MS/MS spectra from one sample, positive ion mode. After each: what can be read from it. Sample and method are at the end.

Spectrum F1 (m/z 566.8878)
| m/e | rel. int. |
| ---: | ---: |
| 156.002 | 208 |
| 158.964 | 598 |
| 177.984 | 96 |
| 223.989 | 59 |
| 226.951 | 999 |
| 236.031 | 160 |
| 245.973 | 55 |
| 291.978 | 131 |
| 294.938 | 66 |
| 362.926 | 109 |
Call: Likely salt cluster ion: C8O8F12Na5+. Estimated probability 0.86. Observed at 95 s.

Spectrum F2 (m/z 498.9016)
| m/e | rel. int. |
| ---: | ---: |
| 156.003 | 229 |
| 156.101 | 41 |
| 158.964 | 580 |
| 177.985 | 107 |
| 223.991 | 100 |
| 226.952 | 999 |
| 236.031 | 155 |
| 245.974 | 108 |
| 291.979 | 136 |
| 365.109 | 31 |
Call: Likely inorganic or metal-containing ion. This scan alone may not settle the call. Estimated probability 0.69. Observed at 95 s.

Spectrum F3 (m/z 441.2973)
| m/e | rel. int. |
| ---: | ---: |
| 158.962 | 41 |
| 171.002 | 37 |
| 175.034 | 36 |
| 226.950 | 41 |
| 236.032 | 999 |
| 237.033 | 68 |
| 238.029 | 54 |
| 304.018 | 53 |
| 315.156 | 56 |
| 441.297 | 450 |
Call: Best ion formula, uncertain: C26H42NaO4+. This spectrum alone may not be enough to confirm it. Much of the strong signal is not assigned to this ion. Observed at 93 s.

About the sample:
Source: Photorhabdus or Xenorhabdus
Instrument: impact
Preparation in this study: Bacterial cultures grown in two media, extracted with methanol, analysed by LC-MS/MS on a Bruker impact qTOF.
Extract: methanol
Method: Bruker impact qTOF LC-MS/MS
Material: bacterial culture extract
Data set: PhotoXeno Thai screen
